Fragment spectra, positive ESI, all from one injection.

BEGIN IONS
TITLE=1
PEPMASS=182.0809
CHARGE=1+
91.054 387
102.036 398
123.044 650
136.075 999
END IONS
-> Ion C9H12NO3+, likely [M+H]+ of C9H11NO3; structure open. Observed at 0.3 min. Collision energy 50.
Annotated peaks: 91.054 C7H7+ (loss of C2H5NO3); 123.044 C7H7O2+ (loss of C2H5NO); 136.075 C8H10NO+ (loss of CH2O2)
Possible structures for C9H11NO3 [M+H]+ (probability): 30% 3-Hydroxyphenylalanine, NC(Cc1cccc(O)c1)C(=O)O; 9% Tyrosine, NC(Cc1ccc(O)cc1)C(=O)O; 61% other

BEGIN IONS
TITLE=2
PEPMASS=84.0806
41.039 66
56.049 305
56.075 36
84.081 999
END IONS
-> Ion C5H10N+, likely [M+H]+ of C5H9N; structure open. Observed at 0.3 min. Collision energy 50.
Annotated peaks: 41.039 C3H5+ (loss of C2H5N); 56.049 C3H6N+ (loss of C2H4); 84.081 C5H10N+ precursor
Possible structures for C5H9N [M+H]+ (probability): 14% 2-Methylbutyronitrile, CCC(C)C#N; 86% other

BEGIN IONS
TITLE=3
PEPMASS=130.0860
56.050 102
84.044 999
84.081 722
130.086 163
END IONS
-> [M+H]+ of C6H11NO2; best candidate, uncertain: Pipecolic acid, O=C(O)C1CCCCN1. Class: Carboxylic acids and derivatives. The spectrum may be mixed. Observed at 0.3 min. Collision energy 50.
Annotated peaks: 56.050 C3H6N+ (loss of C3H6O2); 84.044 C4H6NO+ (loss of C2H6O); 84.081 C5H10N+ (loss of CH2O2); 130.086 C6H12NO2+ precursor
Possible structures for C6H11NO2 [M+H]+ (probability): 70% Pipecolic acid, O=C(O)C1CCCCN1; 30% other

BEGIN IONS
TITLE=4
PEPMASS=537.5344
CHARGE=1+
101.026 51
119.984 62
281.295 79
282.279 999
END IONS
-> [M+H]+ of C34H68N2O2; a weak lead is N-[2-(hexadecanoylamino)ethyl]hexadecanamide, CCCCCCCCCCCCCCCC(=O)NCCNC(=O)CCCCCCCCCCCCCCC or something close to it. Class: Fatty Acyls. Observed at 0.3 min. Collision energy 50.
Annotated peaks: 281.295 C18H37N2+; 282.279 C18H36NO+
Possible structures for C34H68N2O2 [M+H]+ (probability): 56% N-[2-(hexadecanoylamino)ethyl]hexadecanamide, CCCCCCCCCCCCCCCC(=O)NCCNC(=O)CCCCCCCCCCCCCCC; 6% 2-hexyl-N-[2-(2-hexyldecanoylamino)ethyl]decanamide, CCCCCCCCC(CCCCCC)C(=O)NCCNC(=O)C(CCCCCC)CCCCCCCC; 38% other

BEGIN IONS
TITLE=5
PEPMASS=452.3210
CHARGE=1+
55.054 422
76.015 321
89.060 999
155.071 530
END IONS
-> [M+NH4]+ of C22H42O8; probably Bis[2-(2-butoxyethoxy)ethyl] hexandioate, CCCCOCCOCCOC(=O)CCCCC(=O)OCCOCCOCCCC or a near isomer. Observed at 0.3 min. Collision energy 50.
Annotated peaks: 55.054 C4H7+; 89.060 C4H9O2+; 155.071 C8H11O3+
Possible structures for C22H42O8 [M+NH4]+ (probability): 28% Bis[2-(2-butoxyethoxy)ethyl] hexandioate, CCCCOCCOCCOC(=O)CCCCC(=O)OCCOCCOCCCC; 4% bis[2-[2-(2-methylpropoxy)ethoxy]ethyl] hexanedioate, CC(C)COCCOCCOC(=O)CCCCC(=O)OCCOCCOCC(C)C; 68% other

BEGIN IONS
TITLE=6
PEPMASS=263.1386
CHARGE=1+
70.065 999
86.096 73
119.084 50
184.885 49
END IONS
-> Ion C14H19N2O3+, likely [M+H]+ of C14H18N2O3; structure open. Observed at 0.3 min. Collision energy 50.
Annotated peaks: 70.065 C4H8N+ (loss of C10H11NO3); 86.096 C5H12N+ (loss of C9H7NO3)
Possible structures for C14H18N2O3 [M+H]+ (probability): 29% Prolylyphenylalanine, O=C(O)C(Cc1ccccc1)NC(=O)C1CCCN1; 71% other

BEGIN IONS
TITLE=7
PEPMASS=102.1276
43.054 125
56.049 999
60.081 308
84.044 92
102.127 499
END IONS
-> Ion C6H16N+, likely [M+H]+ of C6H15N; structure open. Observed at 0.3 min. Collision energy 50.

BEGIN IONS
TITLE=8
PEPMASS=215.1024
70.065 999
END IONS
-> Ion C9H15N2O4+, likely [M+H]+ of C9H14N2O4; structure open. Class: Carboxylic acids and derivatives. The spectrum may be mixed. Observed at 0.3 min. Collision energy 50.
Annotated peaks: 70.065 C4H8N+ (loss of C5H7NO4)

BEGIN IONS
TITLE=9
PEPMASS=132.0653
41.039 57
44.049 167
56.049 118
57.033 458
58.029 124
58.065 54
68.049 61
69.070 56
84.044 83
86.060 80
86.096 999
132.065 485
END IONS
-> Ion formula C5H10NO3+; adduct and structure open. The spectrum may be mixed. Observed at 0.3 min. Collision energy 50.

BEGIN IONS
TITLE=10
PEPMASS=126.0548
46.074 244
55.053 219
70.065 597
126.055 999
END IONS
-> Ion formula C6H8NO2+; adduct and structure open. This scan alone may not settle the call. Observed at 0.3 min. Collision energy 50.
Annotated peaks: 55.053 C4H7+ (loss of C2HNO2); 70.065 C4H8N+ (loss of C2O2); 126.055 C6H8NO2+ precursor
Possible structures for C6H7NO2 [M+H]+ (probability): 14% 4-cyclopropyl-1,2-oxazol-3-one, O=c1[nH]occ1C1CC1; 4% 2-methyl-2-azabicyclo[3.1.0]hexane-3,4-dione, CN1C(=O)C(=O)C2CC21; 4% 4-cyclopropyl-3H-1,3-oxazol-2-one, O=c1[nH]c(C2CC2)co1; 78% other

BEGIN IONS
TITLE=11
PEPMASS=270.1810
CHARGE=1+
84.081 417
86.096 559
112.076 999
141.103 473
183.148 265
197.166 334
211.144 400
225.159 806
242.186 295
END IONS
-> Ion formula C13H24N3O3+; adduct and structure open. Class: Carboxylic acids and derivatives. This scan alone may not settle the call. Observed at 0.3 min. Collision energy 50.
Annotated peaks: 84.081 C5H10N+ (loss of C8H14N2O3); 86.096 C5H12N+ (loss of C8H12N2O3); 112.076 C6H10NO+ (loss of C7H14N2O2); 141.103 C7H13N2O+ (loss of C6H11NO2); 183.148 C10H19N2O+ (loss of C3H5NO2); 211.144 C11H19N2O2+ (loss of C2H5NO); 225.159 C12H21N2O2+ (loss of CH3NO); 242.186 C12H24N3O2+ (loss of CO)

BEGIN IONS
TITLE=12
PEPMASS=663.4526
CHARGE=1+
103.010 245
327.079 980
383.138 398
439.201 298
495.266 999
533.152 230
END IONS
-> [M+H]+ of C42H63O4P; probably Tris(2,4-di-tert-butylphenyl)phosphate, CC(C)(C)c1ccc(OP(=O)(Oc2ccc(C(C)(C)C)cc2C(C)(C)C)Oc2ccc(C(C)(C)C)cc2C(C)(C)C)c(C(C)(C)C)c1 or a near isomer. Observed at 0.3 min. Collision energy 50.

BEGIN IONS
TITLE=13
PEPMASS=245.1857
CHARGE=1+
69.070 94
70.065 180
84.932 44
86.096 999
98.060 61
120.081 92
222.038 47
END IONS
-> [M+H]+ of C12H24N2O3; a weak lead is H-Leu-Ile-OH, CCC(C)C(NC(=O)C(N)CC(C)C)C(=O)O or something close to it. Class: Carboxylic acids and derivatives. Observed at 0.3 min. Collision energy 50.
Annotated peaks: 69.070 C5H9+ (loss of C7H16N2O3); 70.065 C4H8N+ (loss of C8H17NO3); 86.096 C5H12N+ (loss of C7H13NO3); 98.060 C5H8NO+ (loss of C7H17NO2); 120.081 C8H10N+ (loss of C4H15NO3)

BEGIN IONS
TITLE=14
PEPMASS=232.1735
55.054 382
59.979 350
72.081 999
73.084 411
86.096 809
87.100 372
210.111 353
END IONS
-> [M+H]+ of C11H22N2O3; a weak lead is ValylIsoleucine, CCC(C)C(NC(=O)C(N)C(C)C)C(=O)O or something close to it. What was isolated is the M+1 isotope of that ion. Observed at 0.3 min. Collision energy 50.

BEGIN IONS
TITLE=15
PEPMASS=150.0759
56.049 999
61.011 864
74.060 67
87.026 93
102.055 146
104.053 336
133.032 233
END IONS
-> Ion C5H12NO4+, likely [M+H]+ of C5H11NO4; structure open. Much of the strong signal is not assigned to this ion. The spectrum may be mixed. Observed at 0.3 min. Collision energy 50.

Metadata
Organism: Escherichia coli
Acquired on: Thermo Orbitrap Exploris 240
Time: 2 h
Material: culture supernatant
Strain: clinical isolate
Dose: 4x MIC
Data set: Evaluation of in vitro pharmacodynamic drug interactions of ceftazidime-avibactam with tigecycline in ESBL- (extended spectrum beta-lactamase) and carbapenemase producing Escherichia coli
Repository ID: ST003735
